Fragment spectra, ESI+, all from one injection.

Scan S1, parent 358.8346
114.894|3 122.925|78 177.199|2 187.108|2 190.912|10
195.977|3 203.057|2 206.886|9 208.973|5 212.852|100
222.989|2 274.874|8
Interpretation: Reads as inorganic or metal-containing ion. Observed at 0.2 min.

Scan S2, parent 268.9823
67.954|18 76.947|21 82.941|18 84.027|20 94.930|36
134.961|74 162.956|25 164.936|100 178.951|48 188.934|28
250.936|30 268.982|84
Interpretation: Reads as inorganic or metal-containing ion. Observed at 0.3 min.

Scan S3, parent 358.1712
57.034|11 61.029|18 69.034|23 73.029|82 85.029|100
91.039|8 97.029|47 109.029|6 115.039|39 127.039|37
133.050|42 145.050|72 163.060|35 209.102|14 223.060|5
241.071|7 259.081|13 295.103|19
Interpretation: [M+NH4]+ of C13H24O10; a weak lead is Gaultherioside, CCOC1OC(COC2OCC(O)C(O)C2O)C(O)C(O)C1O or something close to it. Likely class: Organooxygen compounds. Observed at 0.4 min.
Ranked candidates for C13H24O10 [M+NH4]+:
- Gaultherioside, CCOC1OC(COC2OCC(O)C(O)C2O)C(O)C(O)C1O, p=0.56
- CCOC1OCC(O)C(O)C1OC1OC(CO)C(O)C(O)C1O, p=0.04
- other, p=0.40
Peak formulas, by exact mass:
- 57.034 C3H5O+
- 61.029 C2H5O2+
- 69.034 C4H5O+
- 73.029 C3H5O2+
- 85.029 C4H5O2+
- 91.039 C3H7O3+
- 97.029 C5H5O2+
- 109.029 C6H5O2+
- 115.039 C5H7O3+
- 127.039 C6H7O3+
- 133.050 C5H9O4+
- 145.050 C6H9O4+
- 163.060 C6H11O5+ loss of C7H17NO5
- 209.102 C8H17O6+ loss of C5H11NO4
- 241.071 C11H13O6+ loss of C2H15NO4
- 259.081 C11H15O7+ loss of C2H13NO3
- 295.103 C11H19O9+ loss of C2H9NO

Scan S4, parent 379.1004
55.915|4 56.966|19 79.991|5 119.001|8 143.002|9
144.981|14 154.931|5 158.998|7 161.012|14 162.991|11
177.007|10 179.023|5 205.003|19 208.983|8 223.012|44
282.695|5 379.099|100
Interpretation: The ion is C13H24KO10+. Another ion of the same compound would help confirm this. Much of the strong signal is not assigned to this ion. Observed at 0.4 min.

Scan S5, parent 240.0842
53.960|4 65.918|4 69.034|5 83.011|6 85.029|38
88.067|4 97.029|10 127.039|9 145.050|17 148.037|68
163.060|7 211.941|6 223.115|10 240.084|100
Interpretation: Ranked ion formulas (unconfirmed): C9H15NNaO5+ (score 0.18, explains 73%). Fragments with one fitting formula: 97.029 C5H5O2+, 85.029 C4H5O2+, 69.034 C4H5O+. Observed at 0.5 min.

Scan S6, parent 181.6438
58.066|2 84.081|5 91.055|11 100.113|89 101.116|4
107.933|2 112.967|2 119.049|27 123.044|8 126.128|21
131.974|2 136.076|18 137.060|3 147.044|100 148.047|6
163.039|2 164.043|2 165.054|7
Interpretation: Not annotated. Observed at 0.6 min.

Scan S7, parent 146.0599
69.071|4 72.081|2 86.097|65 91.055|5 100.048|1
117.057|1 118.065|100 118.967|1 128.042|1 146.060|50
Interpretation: The ion is C9H8NO+. This scan alone may not settle the call. Observed at 0.8 min.
Peak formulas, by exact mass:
- 91.055 C7H7+ loss of C2HNO
- 118.065 C8H8N+ loss of CO
- 146.060 precursor

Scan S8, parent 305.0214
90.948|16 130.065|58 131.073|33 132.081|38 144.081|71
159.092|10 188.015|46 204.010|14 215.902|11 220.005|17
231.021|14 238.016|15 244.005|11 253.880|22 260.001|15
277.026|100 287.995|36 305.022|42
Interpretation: Probably not a sample metabolite as such: iron adduct ion, FeC12H13N2O4+. Observed at 0.8 min.

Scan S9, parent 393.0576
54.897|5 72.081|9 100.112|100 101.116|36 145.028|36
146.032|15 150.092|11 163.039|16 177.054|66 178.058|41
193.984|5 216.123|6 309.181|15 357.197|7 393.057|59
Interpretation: Fragments with one fitting formula: 100.112 C6H14N+, 72.081 C4H10N+. Observed at 0.9 min.

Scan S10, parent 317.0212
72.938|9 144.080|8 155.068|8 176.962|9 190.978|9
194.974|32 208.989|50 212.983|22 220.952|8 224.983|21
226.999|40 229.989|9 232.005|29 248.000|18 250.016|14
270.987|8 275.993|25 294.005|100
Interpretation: Probably not a sample metabolite as such: iron adduct ion, FeC13H13N2O4+. Observed at 1.0 min.

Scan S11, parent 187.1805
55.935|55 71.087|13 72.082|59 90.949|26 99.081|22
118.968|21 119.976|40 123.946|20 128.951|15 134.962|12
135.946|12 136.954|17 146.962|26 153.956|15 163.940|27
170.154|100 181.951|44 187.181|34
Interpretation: Likely formula C10H22N2O ([M+H]+, ion C10H23N2O+). Much of the strong signal is not assigned to this ion. Observed at 1.1 min.

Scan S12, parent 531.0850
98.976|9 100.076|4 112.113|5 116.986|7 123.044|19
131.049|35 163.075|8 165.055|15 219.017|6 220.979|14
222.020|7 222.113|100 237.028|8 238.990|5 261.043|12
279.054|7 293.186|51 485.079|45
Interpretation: Mass differences fit CH2O2 to 485.079. Fragments with one fitting formula: 123.044 C7H7O2+. Observed at 1.5 min.

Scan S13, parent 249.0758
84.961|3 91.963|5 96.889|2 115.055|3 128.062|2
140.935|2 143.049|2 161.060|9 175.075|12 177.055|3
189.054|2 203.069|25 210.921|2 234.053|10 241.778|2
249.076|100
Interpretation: Mass differences fit CH2O2 to 203.069, C2H2O3 to 175.075. Fragments with one fitting formula: 115.055 C9H7+. Observed at 1.8 min.

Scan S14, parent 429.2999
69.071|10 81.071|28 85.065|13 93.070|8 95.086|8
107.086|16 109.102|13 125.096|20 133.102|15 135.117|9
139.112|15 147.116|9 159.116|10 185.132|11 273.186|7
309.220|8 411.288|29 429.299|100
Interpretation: The ion is C27H41O4+. Observed at 2.1 min.
Peak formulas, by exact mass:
- 69.071 C5H9+
- 81.071 C6H9+
- 85.065 C5H9O+
- 93.070 C7H9+
- 95.086 C7H11+
- 107.086 C8H11+
- 109.102 C8H13+
- 125.096 C8H13O+
- 133.102 C10H13+
- 135.117 C10H15+
- 139.112 C9H15O+
- 147.116 C11H15+
- 159.116 C12H15+
- 185.132 C14H17+
- 273.186 C18H25O2+ loss of C9H16O2
- 309.220 C22H29O+ loss of C5H12O3
- 429.299 precursor

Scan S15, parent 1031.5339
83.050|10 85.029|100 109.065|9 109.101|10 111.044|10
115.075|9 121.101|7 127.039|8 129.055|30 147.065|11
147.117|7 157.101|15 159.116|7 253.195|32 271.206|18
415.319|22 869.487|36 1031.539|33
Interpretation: Fragments with one fitting formula: 159.116 C12H15+, 157.101 C12H13+, 147.117 C11H15+, 127.039 C6H7O3+, 121.101 C9H13+, 109.101 C8H13+, 85.029 C4H5O2+, 83.050 C5H7O+. Observed at 2.2 min.

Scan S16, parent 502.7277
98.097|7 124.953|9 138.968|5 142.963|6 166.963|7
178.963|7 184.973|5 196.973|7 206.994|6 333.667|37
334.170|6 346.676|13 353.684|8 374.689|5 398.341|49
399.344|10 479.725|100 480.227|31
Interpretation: Reads as inorganic or metal-containing ion. Observed at 2.2 min.

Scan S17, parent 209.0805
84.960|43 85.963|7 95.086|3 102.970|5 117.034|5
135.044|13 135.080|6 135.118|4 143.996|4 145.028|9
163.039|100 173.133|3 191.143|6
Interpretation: Likely Ethyl caffeate, CCOC(=O)C=Cc1ccc(O)c(O)c1 (C11H12O4, [M+H]+). Likely class: Cinnamic acids and derivatives. Observed at 2.2 min.
Ranked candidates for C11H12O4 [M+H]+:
- Ethyl caffeate, CCOC(=O)C=Cc1ccc(O)c(O)c1, p=0.88
- other, p=0.12
Peak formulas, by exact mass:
- 117.034 C8H5O+ loss of C3H8O3
- 135.044 C8H7O2+ (*C=Cc1ccc(O)c(O)c1)
- 135.080 C9H11O+ loss of C2H2O3
- 145.028 C9H5O2+ loss of C2H8O2
- 163.039 C9H7O3+ caffeoyl acylium

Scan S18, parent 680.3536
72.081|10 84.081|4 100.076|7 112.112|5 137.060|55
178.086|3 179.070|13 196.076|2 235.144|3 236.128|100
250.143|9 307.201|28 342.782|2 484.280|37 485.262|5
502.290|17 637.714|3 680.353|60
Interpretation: Fragments with one fitting formula: 100.076 C5H10NO+, 72.081 C4H10N+. Observed at 2.2 min.

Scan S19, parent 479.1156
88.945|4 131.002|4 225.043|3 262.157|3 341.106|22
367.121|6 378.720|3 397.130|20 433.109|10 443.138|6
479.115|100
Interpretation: Mass differences fit HCl to 443.138, CH2O2 to 433.109. Observed at 3.2 min.

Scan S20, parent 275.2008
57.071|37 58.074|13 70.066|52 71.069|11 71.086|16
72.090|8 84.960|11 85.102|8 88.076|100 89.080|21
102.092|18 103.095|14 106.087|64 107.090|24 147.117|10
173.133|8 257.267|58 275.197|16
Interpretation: Fragments with one fitting formula: 173.133 C13H17+, 147.117 C11H15+, 85.102 C6H13+, 71.086 C5H11+, 70.066 C4H8N+, 57.071 C4H9+. Commonly read as 70.066 (proline immonium), though other structures fit. Observed at 3.4 min.

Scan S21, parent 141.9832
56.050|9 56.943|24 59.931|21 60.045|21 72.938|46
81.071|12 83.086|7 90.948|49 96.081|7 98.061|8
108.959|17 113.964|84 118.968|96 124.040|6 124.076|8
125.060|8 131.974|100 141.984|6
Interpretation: Probably not a sample metabolite as such: chromium adduct ion, CrC2H6N2O2+. Observed at 3.8 min.

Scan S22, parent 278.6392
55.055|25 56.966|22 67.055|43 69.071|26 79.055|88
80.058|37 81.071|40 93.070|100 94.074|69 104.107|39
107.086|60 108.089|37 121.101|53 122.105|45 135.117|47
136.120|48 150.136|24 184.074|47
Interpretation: Fragments with one fitting formula: 69.071 C5H9+, 67.055 C5H7+, 55.055 C4H7+. Observed at 4.1 min.

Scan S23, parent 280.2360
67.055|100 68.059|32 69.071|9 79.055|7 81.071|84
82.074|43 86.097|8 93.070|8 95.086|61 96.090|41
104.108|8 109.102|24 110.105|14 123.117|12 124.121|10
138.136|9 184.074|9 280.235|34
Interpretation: The ion is C18H31O2+. Likely class: Fatty Acyls. What was isolated is the M+1 isotope of that ion. Observed at 4.4 min.

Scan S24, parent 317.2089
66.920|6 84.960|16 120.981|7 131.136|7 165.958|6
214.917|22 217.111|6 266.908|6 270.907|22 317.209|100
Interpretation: The ion is C18H30NaO3+. Another ion of the same compound would help confirm this. Observed at 4.8 min.

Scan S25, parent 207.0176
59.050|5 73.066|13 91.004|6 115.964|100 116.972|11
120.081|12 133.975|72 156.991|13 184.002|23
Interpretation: Reads as inorganic or metal-containing ion. Observed at 5.0 min.

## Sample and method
Organism: Solanum tuberosum
MS platform: Orbitrap
Material: tuber skin (periderm)
Extract: methanol with 1% acetic acid
Keywords: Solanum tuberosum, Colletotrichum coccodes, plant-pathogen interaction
